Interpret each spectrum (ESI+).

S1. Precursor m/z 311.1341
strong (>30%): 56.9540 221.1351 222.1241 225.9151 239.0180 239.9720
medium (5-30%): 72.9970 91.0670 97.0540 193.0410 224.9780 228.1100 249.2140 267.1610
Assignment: Reads as siloxane background ion. A better scan would help confirm this. RT 806 s.

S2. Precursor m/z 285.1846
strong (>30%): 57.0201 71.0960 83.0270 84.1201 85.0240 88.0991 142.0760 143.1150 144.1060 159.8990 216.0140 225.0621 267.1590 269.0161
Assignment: No annotation. RT 802 s.

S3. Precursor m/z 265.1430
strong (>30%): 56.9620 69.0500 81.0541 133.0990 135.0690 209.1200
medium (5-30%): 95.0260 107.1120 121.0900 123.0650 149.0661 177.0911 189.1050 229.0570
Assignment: Ion formula probably C15H21O4+. A better scan would help confirm this. RT 805 s.

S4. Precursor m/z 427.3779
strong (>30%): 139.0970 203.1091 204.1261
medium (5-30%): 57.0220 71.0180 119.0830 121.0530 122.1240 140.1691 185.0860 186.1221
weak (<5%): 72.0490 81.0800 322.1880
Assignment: Ion formula probably C26H51O4+. A better scan would help confirm this. Some main peaks are unassigned, so the spectrum may be mixed. RT 806 s.

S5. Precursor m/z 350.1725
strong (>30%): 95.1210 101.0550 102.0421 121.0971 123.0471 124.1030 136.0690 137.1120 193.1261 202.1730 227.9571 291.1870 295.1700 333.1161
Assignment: Ion formula probably C17H29KNO4+. This ion alone may not settle the call. Some main peaks are unassigned, so the spectrum may be mixed. RT 801 s.

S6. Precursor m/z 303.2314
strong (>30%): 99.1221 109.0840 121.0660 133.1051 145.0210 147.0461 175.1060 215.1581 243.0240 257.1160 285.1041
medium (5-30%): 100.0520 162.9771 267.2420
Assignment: No annotation. RT 797 s.

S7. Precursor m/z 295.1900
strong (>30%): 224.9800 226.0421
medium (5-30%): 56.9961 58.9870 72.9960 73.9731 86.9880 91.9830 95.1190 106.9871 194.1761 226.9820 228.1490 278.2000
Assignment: Ion formula probably C17H27O4+. This ion alone may not settle the call. Some main peaks are unassigned, so the spectrum may be mixed. RT 798 s.

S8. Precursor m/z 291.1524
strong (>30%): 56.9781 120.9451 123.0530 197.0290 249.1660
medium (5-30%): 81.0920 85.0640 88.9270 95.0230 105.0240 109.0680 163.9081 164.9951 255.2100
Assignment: Unknown. RT 794 s.

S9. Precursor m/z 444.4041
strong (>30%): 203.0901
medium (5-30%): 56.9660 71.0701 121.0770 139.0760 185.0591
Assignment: Composition C26H54NO4+; not identified further. A better scan would help confirm this. Some main peaks are unassigned, so the spectrum may be mixed. RT 805 s.

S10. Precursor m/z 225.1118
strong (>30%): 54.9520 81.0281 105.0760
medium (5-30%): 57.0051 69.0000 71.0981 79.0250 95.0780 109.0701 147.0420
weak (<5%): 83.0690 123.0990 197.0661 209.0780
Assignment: Composition C12H17O4+; not identified further. A better scan would help confirm this. Some main peaks are unassigned, so the spectrum may be mixed. RT 806 s.

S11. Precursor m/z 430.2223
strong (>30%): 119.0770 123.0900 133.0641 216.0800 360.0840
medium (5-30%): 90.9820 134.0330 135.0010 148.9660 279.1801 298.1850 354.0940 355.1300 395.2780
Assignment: Ion formula probably C24H32NO6+. Some main peaks are unassigned, so the spectrum may be mixed. RT 801 s.

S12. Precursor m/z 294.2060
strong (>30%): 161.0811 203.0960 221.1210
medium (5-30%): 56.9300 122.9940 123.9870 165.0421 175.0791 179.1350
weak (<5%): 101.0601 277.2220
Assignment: Ion formula probably C17H28NO3+. Some main peaks are unassigned, so the spectrum may be mixed. RT 798 s.

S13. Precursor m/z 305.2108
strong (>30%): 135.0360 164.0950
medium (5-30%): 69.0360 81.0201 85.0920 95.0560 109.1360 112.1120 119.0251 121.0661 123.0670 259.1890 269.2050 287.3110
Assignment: Ion formula probably C19H29O3+. A better scan would help confirm this. Some main peaks are unassigned, so the spectrum may be mixed. RT 797 s.

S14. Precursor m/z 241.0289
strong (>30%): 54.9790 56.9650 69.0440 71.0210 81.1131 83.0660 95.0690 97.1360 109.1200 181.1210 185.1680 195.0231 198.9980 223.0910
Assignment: Neutral losses: CH2O2 to 195.0231. RT 805 s.

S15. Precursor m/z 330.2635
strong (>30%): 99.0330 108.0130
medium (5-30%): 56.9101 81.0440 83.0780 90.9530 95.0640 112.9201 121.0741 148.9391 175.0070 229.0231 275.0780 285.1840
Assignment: Ion formula probably C18H36NO4+. A better scan would help confirm this. Some main peaks are unassigned, so the spectrum may be mixed. RT 797 s.

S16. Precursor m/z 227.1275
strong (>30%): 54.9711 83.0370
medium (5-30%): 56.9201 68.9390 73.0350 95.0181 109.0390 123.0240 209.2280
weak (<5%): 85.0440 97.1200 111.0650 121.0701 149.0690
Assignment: Composition C12H19O4+; not identified further. A better scan would help confirm this. Some main peaks are unassigned, so the spectrum may be mixed. RT 806 s.

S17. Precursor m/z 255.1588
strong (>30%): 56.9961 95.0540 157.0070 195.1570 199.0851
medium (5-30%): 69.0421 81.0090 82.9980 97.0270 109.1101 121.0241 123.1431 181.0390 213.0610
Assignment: Not annotated. RT 792 s.

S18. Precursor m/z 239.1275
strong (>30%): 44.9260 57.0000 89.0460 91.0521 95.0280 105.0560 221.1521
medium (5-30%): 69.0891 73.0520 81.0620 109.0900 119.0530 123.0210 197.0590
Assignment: No annotation. RT 803 s.

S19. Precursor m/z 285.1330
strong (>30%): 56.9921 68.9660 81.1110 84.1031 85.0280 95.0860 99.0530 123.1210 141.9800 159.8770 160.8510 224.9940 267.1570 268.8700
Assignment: Not annotated. RT 804 s.

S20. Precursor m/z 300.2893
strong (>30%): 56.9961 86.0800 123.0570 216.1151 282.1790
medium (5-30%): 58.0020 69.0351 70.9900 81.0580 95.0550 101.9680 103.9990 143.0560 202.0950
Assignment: Ion formula probably C18H38NO2+. Some main peaks are unassigned, so the spectrum may be mixed. RT 802 s.

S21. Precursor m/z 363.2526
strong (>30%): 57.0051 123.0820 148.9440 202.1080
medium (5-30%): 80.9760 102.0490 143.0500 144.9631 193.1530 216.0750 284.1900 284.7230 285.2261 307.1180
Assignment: Ion formula probably C22H35O4+. Some main peaks are unassigned, so the spectrum may be mixed. RT 798 s.

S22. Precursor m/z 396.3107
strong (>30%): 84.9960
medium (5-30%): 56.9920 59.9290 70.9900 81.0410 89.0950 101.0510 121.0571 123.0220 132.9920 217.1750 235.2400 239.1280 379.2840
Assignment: Ion formula probably C23H42NO4+. Some main peaks are unassigned, so the spectrum may be mixed. RT 792 s.

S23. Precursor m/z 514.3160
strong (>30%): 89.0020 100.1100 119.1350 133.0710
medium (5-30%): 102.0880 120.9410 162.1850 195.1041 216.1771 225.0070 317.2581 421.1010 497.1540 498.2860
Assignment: Ion formula probably C30H44NO6+. A better scan would help confirm this. Some main peaks are unassigned, so the spectrum may be mixed. RT 798 s.

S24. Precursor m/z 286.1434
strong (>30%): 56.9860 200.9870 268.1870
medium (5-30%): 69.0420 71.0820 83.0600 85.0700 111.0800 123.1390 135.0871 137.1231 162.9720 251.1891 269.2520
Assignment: Ion formula probably C17H20NO3+. A better scan would help confirm this. Some main peaks are unassigned, so the spectrum may be mixed. RT 797 s.

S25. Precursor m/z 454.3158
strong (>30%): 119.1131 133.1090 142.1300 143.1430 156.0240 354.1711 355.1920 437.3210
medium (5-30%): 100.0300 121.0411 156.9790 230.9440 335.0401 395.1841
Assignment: Ion formula probably C25H44NO6+. A better scan would help confirm this. Some main peaks are unassigned, so the spectrum may be mixed. RT 797 s.

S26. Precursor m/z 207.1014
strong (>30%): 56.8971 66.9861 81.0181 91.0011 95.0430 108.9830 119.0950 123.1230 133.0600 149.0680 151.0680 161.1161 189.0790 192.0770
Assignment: No confident match or formula. RT 798 s.

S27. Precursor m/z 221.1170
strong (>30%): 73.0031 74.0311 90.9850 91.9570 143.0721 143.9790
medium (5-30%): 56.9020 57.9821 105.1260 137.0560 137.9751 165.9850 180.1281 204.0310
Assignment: Composition C13H17O3+; not identified further. A better scan would help confirm this. Some main peaks are unassigned, so the spectrum may be mixed. RT 798 s.

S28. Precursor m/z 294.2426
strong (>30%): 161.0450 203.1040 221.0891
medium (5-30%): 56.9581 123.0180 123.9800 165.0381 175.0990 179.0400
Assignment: Ion formula probably C18H32NO2+. Some main peaks are unassigned, so the spectrum may be mixed. RT 795 s.

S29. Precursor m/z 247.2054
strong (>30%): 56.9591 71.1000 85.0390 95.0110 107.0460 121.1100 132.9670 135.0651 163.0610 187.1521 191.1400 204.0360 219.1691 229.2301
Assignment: No confident match or formula. RT 793 s.

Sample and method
Source: Homo sapiens
Acquired on: Orbitrap Eclipse
Study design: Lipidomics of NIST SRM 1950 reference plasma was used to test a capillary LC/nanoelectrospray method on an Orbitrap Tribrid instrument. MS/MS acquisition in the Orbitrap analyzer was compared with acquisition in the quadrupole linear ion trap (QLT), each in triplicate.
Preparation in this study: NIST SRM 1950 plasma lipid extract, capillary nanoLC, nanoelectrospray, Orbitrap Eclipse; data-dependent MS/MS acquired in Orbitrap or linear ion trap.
Method: MS/MS in quadrupole linear ion trap
Material: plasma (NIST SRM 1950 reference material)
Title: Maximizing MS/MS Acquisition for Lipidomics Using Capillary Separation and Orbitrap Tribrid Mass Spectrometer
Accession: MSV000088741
